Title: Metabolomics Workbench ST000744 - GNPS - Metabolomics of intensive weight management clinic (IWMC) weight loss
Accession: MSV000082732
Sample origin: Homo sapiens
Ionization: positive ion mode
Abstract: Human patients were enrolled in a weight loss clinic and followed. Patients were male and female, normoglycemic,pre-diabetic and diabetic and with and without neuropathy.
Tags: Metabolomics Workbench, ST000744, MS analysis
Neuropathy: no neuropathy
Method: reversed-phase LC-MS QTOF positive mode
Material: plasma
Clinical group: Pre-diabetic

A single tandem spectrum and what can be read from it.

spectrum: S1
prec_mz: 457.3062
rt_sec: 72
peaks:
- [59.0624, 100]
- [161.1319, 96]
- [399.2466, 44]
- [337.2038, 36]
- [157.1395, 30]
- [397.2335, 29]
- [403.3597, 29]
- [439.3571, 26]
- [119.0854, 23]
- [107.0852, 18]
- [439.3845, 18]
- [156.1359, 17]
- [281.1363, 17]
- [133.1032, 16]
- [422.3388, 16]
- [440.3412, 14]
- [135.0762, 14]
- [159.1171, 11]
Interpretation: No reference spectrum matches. No confident formula. By mass alone: 161.1319 C12H17+, 159.1171 C12H15+, 119.0854 C9H11+, 107.0852 C8H11+.
